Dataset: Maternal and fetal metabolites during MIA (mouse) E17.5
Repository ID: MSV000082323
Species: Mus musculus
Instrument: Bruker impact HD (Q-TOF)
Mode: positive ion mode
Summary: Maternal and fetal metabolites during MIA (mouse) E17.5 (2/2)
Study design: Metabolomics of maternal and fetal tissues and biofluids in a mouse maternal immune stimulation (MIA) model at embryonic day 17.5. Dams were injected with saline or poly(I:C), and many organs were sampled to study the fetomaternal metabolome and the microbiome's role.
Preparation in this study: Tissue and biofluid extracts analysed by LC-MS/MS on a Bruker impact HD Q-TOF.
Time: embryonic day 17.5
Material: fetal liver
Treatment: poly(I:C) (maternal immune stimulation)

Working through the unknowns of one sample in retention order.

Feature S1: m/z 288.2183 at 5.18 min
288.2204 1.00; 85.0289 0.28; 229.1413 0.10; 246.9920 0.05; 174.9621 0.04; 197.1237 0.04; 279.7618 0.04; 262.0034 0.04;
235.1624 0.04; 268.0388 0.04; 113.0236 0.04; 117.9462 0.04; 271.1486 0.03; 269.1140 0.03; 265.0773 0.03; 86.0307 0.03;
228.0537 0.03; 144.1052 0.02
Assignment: Small ions: 85.0289 C4H5O2+. Formula: undetermined. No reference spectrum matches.

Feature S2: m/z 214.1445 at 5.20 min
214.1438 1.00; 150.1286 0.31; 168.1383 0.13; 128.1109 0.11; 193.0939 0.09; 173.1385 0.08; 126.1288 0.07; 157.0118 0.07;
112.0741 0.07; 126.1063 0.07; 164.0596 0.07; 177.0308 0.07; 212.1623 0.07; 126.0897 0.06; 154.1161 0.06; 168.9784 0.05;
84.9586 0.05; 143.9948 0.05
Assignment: Mass differences fit CH2O2 to 168.1383, CH2O2 + H2O to 150.1286. Best ion formula, uncertain: C11H20NO3+.

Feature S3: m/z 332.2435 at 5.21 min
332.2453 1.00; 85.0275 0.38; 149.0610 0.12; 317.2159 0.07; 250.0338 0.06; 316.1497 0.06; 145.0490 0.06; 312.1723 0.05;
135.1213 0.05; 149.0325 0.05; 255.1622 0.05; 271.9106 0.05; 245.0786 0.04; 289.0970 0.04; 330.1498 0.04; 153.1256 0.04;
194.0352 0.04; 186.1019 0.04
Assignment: Best ion formula, uncertain: C17H34NO5+.

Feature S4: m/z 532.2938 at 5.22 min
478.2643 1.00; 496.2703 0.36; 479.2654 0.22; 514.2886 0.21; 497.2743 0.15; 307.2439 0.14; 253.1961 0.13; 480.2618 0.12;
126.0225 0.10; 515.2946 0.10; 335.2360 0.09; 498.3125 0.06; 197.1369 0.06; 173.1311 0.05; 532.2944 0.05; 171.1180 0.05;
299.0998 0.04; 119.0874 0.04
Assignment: Mass differences fit 2 H2O to 496.2703, 3 H2O to 478.2643. [M+H]+ of C26H45NO8S; a weak lead is CC(CC(O)C(=O)NCCS(=O)(=O)O)C1CCC2C3C(O)CC4CC(O)CCC4(C)C3CC(O)C12C or something close to it. Likely class: Steroids and steroid derivatives.
Candidates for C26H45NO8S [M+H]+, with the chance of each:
  0.16 CC(CC(O)C(=O)NCCS(=O)(=O)O)C1CCC2C3C(O)CC4CC(O)CCC4(C)C3CC(O)C12C
  0.03 CC(CC(O)C(=O)NCCS(=O)(=O)O)C1CC(O)C2C3C(O)CC4CC(O)CCC4(C)C3CCC12C
  0.81 none of these

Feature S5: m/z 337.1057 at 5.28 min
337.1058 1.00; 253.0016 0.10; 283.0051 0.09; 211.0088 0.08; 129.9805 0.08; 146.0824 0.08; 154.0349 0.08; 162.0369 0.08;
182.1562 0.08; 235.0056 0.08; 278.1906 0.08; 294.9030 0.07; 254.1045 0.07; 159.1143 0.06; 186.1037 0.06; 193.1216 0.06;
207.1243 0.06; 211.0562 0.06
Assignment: Best ion formula, uncertain: C18H18NaO5+. This scan alone may not settle the call.

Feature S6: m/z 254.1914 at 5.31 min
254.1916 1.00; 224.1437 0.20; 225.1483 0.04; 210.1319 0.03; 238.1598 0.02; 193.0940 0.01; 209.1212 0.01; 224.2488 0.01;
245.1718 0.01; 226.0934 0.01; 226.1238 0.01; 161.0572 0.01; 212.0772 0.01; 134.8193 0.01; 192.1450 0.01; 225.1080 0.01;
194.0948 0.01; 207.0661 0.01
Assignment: Best ion formula, uncertain: C18H24N+.

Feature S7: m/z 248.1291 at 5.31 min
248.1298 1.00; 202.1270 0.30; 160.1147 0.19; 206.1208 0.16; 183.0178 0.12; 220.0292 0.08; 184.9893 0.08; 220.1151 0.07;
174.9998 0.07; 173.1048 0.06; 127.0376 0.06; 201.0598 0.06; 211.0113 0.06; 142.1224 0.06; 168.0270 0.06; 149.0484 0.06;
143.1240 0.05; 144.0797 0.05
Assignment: Best ion formula, uncertain: C14H18NO3+.

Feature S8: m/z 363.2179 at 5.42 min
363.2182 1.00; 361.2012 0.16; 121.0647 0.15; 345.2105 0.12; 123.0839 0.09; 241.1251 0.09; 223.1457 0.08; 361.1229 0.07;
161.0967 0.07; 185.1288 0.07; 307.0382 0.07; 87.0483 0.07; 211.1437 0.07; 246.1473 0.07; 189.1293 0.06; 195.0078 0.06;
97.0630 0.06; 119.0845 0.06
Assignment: C21H31O5+; most likely C21H30O5 as [M+H]+. No structure assigned.

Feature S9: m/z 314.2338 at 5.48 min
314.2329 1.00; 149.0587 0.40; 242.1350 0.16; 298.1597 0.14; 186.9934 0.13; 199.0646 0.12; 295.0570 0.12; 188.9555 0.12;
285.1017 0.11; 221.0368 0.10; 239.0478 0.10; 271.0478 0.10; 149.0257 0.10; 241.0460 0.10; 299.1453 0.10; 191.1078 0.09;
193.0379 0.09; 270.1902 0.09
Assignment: Best ion formula, uncertain: C17H32NO4+. This scan alone may not settle the call.

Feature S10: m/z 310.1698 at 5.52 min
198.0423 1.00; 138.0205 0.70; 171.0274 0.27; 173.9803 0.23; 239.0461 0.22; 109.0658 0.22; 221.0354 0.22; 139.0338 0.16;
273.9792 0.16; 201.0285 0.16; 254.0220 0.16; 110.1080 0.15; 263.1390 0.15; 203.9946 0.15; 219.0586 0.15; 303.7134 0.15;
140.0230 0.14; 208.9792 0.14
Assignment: Small ions: 109.0658 C7H9O+. Formula: undetermined. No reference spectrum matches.

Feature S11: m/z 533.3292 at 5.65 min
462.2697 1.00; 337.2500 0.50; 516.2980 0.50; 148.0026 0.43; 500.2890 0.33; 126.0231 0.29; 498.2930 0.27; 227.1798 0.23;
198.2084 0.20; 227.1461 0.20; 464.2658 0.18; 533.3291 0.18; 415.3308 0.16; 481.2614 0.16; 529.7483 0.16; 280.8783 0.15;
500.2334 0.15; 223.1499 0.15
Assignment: Mass differences fit H2O + NH3 to 498.2930. [M+NH4]+ of C26H45NO7S; a weak lead is Taurocholic acid, CC(CCC(=O)NCCS(=O)(=O)O)C1CCC2C3C(O)CC4CC(O)CCC4(C)C3CC(O)C12C or something close to it. Likely class: Steroids and steroid derivatives.
Candidates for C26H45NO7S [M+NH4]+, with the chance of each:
  0.10 Taurocholic acid, CC(CCC(=O)NCCS(=O)(=O)O)C1CCC2C3C(O)CC4CC(O)CCC4(C)C3CC(O)C12C
  0.07 CC(CCC(=O)NCCS(=O)(=O)O)C1CCC2C3(O)CCC4CC(O)CCC4(C)C3CC(O)C12C
  0.06 CC(CCC(=O)NCCS(=O)(=O)O)C1CCC2C3CC(O)C4CC(O)CCC4(C)C3CC(O)C12C
  0.04 taurohyocholic acid, CC(CCC(=O)NCCS(=O)(=O)O)C1CCC2C3C(O)C(O)C4CC(O)CCC4(C)C3CCC12C
  0.73 none of these

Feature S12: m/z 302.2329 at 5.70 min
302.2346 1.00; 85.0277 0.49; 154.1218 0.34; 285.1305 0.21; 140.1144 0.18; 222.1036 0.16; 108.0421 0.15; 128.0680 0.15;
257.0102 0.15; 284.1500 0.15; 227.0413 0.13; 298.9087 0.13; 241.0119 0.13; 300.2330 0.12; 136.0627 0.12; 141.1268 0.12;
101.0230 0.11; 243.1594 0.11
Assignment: Mass differences fit C3H9N to 243.1594. Best ion formula, uncertain: C16H32NO4+.

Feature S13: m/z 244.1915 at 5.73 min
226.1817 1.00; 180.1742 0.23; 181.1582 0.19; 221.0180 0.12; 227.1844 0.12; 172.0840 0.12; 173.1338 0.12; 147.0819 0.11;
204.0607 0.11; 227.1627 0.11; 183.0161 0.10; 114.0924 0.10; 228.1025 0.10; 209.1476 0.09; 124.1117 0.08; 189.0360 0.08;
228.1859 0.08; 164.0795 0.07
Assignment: Mass differences fit H2O to 226.1817, CH2O2 + H2O to 180.1742. C13H26NO3+; most likely C13H25NO3 as [M+H]+. No structure assigned.

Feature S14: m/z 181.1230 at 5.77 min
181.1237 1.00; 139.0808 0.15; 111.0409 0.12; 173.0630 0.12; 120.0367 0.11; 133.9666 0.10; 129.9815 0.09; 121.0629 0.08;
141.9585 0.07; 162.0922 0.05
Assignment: Ion formula C11H17O2+; adduct and structure open. This scan alone may not settle the call.

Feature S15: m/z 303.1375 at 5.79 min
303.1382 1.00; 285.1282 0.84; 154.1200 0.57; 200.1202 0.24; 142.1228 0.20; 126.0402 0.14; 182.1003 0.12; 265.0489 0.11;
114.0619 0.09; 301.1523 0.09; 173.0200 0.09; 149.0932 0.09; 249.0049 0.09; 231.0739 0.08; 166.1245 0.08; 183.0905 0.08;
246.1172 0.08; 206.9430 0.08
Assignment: Mass differences fit H2O to 285.1282. Formula: undetermined. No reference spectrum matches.
